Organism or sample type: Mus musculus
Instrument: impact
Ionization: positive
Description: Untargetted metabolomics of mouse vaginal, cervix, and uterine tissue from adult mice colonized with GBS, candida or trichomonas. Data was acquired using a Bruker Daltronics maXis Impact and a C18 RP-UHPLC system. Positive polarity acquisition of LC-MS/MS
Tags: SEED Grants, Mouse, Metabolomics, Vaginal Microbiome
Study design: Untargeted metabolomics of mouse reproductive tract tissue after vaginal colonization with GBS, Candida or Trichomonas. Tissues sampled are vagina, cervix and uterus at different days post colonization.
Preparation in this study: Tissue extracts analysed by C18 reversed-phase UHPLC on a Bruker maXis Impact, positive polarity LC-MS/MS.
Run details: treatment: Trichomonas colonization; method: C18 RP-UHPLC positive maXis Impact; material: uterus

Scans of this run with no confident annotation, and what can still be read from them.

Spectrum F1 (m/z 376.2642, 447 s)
strong (>30%): 159.1176 [C12H15+] 145.1019 [C11H13+] 119.0864 [C9H11+]
medium (5-30%): 376.2668 [C26H34NO+ (precursor)] 185.1332 [C14H17+ loss of C12H17NO] 171.1186 146.1059 131.0864 [C10H11+] 117.0703 [C9H9+] 86.0603 [C4H8NO+]
Result: Ion formula probably C26H34NO+.

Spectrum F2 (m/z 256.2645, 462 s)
strong (>30%): 256.2645 [C16H34NO+ (precursor)]
medium (5-30%): 102.0914 [C5H12NO+ loss of C11H22] 88.0760 [C4H10NO+ loss of C12H24]
weak (<5%): 144.1371 130.1264 74.0622
Result: [M+H]+ of C16H33NO; a weak lead is Palmitamide, CCCCCCCCCCCCCCCC(N)=O or something close to it.
Chance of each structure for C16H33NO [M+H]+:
- N-octyloctanamide, CCCCCCCCNC(=O)CCCCCCC 0.30
- Palmitamide, CCCCCCCCCCCCCCCC(N)=O 0.30
- N-(6-methylheptyl)octanamide, CCCCCCCC(=O)NCCCCCC(C)C 0.08
- 6-methyl-N-octylheptanamide, CCCCCCCCNC(=O)CCCCC(C)C 0.06
- N-tetradecylacetamide, CCCCCCCCCCCCCCNC(C)=O 0.03
- something else 0.23

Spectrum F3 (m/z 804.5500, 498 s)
strong (>30%): 804.5503 [C44H80NNaO8P+ (precursor)] 747.4918 745.4770 [C41H71NaO8P+ loss of C3H9N] 623.4995 621.4838 184.0733 146.9817 [C2H5NaO4P+]
medium (5-30%): 746.4799 622.4866 599.5019 [C37H68NaO4+]
Result: Tentatively the lipid PC 36:4 (C44H80NO8P, [M+Na]+).

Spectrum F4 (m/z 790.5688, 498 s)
strong (>30%): 790.5690 [C44H82NNaO7P+ (precursor)] 731.4977 [C41H73NaO7P+ loss of C3H9N] 184.0735
medium (5-30%): 733.5048 732.5032 608.5070 607.5039 585.5237 146.9821 [C2H5NaO4P+] 86.0969 [C5H12N+]
Result: Ion formula probably C44H82NNaO7P+. Likely class: Glycerophospholipids.

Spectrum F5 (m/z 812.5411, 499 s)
strong (>30%): 184.0737
medium (5-30%): 812.5403 [C42H80NNaO10P+ (precursor)] 810.6005 757.5148 754.4712 753.4667 [C39H71NaO10P+ loss of C3H9N] 630.4778 629.4752 185.0767 146.9822 [C2H5NaO4P+]
Result: Ion formula probably C42H80NNaO10P+. Likely class: Glycerophospholipids.

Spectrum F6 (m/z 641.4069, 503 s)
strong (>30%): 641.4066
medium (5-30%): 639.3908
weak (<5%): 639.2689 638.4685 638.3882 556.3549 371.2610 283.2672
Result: Ion formula probably C36H58NaO8+. A better scan would help confirm this.

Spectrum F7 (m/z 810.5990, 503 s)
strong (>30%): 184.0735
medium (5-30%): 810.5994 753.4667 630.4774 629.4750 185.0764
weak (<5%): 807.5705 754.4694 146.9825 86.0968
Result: Probably PC 38:4, C46H84NO8P, as [M+H]+. A better scan would help confirm this.

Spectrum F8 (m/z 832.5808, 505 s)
strong (>30%): 832.5806 [C46H84NNaO8P+ (precursor)] 773.5071 649.5145 184.0735 146.9820 [C2H5NaO4P+]
medium (5-30%): 830.5561 829.5515 774.5114 650.5184 646.4861 [C35H69NO7P+ loss of C11H15NaO]
Result: Ion formula probably C46H84NNaO8P+. Likely class: Glycerophospholipids.

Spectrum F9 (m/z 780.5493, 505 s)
strong (>30%): 184.0734 146.9818 [C2H5NaO4P+]
medium (5-30%): 780.5486 [C42H80NNaO8P+ (precursor)] 778.5338 721.4742 719.4622 598.4868 597.4822 595.4692 575.5024
Result: Ion formula probably C42H80NNaO8P+. Likely class: Glycerophospholipids.

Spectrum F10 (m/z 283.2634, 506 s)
strong (>30%): 149.1326 [C11H17+ loss of C7H18O2] 135.1180 [C10H15+ loss of C8H20O2] 121.0992 116.1037 107.0851 [C8H11+ loss of C10H24O2] 102.0910 95.0863 [C7H11+ loss of C11H24O2] 93.0702 [C7H9+ loss of C11H26O2] 88.0757 83.0854 [C6H11+]
Result: Likely formula C18H34O2 ([M+H]+, ion C18H35O2+).

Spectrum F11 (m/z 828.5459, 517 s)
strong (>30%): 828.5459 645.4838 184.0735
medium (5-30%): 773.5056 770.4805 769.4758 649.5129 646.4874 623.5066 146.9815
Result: Mass differences fit C3H9N to 769.4758.

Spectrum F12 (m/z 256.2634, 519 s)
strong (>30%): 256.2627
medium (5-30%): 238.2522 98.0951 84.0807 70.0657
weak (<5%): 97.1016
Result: Likely formula C16H33NO ([M+H]+, ion C16H34NO+).

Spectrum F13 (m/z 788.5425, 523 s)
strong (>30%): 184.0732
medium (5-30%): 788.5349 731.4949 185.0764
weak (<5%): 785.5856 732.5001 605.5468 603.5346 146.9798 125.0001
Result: Probably PS 36:2, C42H78NO10P, as [M+H]+.

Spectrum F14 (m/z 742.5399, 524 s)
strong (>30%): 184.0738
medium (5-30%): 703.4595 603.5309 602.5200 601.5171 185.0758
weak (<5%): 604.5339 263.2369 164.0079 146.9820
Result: Composition C41H77NO8P+; not identified further. Likely class: Glycerophospholipids. A better scan would help confirm this.

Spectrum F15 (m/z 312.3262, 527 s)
strong (>30%): 312.3260 [C20H42NO+ (precursor)]
medium (5-30%): 88.0762 [C4H10NO+]
weak (<5%): 310.3022
Result: Likely formula C20H41NO ([M+H]+, ion C20H42NO+).

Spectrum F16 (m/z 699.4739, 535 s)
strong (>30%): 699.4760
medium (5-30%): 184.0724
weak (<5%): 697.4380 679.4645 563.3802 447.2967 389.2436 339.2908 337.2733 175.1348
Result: Ion formula probably C37H68N2O8P+. A better scan would help confirm this.

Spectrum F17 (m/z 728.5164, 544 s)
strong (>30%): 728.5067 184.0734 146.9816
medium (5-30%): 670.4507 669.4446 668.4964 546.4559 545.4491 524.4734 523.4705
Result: Mass differences fit C3H9N to 669.4446, C2H4O2 to 668.4964.

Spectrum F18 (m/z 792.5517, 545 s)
strong (>30%): 651.5315 184.0730
medium (5-30%): 782.5667 737.4724 735.4532 652.5349 [C42H70NO4+ loss of C3H9O4P] 613.4761 [C39H66O3P+ loss of C6H13NO5] 611.4607 [C39H64O3P+ loss of C6H15NO5] 605.5425 146.9816
Result: Ion formula probably C45H79NO8P+. Likely class: Glycerophospholipids. A better scan would help confirm this.

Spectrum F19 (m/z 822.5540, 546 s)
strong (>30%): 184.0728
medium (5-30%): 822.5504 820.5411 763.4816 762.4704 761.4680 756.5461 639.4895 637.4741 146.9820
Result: Ion formula probably C44H80NNaO9P+. The selected precursor is its M+2 isotope peak.

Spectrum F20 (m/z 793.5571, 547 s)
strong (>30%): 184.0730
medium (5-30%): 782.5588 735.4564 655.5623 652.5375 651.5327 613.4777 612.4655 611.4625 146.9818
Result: Ion formula probably C45H79NO8P+. Likely class: Glycerophospholipids. The selected precursor is its M+1 isotope peak.

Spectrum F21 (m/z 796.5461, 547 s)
strong (>30%): 184.0732
medium (5-30%): 796.5424 [C42H80NNaO9P+ (precursor)] 794.5258 782.5635 735.4547 655.5629 [C41H76NaO4+ loss of CH4NO5P] 652.5334 611.4622 [C39H64O3P+ loss of C3H16NNaO6] 185.0758 146.9806 [C3HNO6+•]
Result: Ion formula probably C42H80NNaO9P+.

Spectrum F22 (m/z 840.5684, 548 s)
strong (>30%): 184.0732
medium (5-30%): 840.5681 [C44H84NNaO10P+ (precursor)] 782.4980 [C40H74NNaO10P+ loss of C4H10] 781.4929 658.5045 657.5024 185.0771
weak (<5%): 838.5488 782.5612 655.4865
Result: Ion formula probably C44H84NNaO10P+. This ion alone may not settle the call.

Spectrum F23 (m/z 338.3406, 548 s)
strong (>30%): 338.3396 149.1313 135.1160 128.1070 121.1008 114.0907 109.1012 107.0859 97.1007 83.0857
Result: Fragments with one fitting formula: 121.1008 C9H13+, 109.1012 C8H13+, 107.0859 C8H11+, 97.1007 C7H13+, 83.0857 C6H11+.

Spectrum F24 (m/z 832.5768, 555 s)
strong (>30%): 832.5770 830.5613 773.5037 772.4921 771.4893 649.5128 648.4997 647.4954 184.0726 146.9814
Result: Ion formula probably C46H82NNaO8P+. The selected precursor is its M+2 isotope peak.

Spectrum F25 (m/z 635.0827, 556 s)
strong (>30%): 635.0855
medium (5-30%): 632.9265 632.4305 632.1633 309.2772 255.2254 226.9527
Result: Reads as inorganic or metal-containing ion. A better scan would help confirm this.

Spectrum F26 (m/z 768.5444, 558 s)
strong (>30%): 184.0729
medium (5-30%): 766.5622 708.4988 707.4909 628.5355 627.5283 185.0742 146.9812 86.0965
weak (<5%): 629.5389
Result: Mass differences fit C2H8NO4P to 627.5283. Fragments with one fitting formula: 86.0965 C5H12N+.

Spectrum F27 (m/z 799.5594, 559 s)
strong (>30%): 745.4700 621.4808 184.0726 146.9811 [C3HNO6+•]
medium (5-30%): 746.4781 622.4845 599.5004 313.2712 185.0750 86.0965 [C5H12N+]
Result: Likely formula C43H76NO9P ([M+NH4]+, ion C43H80N2O9P+). Likely class: Glycerophospholipids.

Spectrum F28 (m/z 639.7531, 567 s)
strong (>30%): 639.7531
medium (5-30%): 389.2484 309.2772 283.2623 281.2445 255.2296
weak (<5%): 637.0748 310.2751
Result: Reads as inorganic or metal-containing ion. A better scan would help confirm this.

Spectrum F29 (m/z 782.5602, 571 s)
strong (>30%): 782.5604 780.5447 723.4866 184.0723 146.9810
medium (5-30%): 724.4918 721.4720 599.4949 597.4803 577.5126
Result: Ion formula probably C42H80NNaO8P+. The selected precursor is its M+2 isotope peak.

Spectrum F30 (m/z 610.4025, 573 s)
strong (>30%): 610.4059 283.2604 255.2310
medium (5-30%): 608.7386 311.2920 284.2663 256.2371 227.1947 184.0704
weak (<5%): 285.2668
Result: Ion formula probably C35H58NNaO4P+. A better scan would help confirm this.

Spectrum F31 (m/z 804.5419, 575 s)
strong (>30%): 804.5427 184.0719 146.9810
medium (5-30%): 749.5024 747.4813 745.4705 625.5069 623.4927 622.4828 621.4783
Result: Mass differences fit C3H9N to 745.4705.

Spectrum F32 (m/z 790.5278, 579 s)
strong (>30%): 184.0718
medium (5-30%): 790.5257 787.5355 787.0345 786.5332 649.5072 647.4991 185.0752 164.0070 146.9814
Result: Ion formula probably C45H75NO8P+. The selected precursor is its M+2 isotope peak.

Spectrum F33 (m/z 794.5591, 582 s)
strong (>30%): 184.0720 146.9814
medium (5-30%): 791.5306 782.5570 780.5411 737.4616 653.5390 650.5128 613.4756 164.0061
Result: Mass differences fit C2H8NO4P to 653.5390.

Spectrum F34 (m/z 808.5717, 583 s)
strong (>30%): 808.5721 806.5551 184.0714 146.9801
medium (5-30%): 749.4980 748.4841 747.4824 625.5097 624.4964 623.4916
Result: Mass differences fit C3H9N to 749.4980.
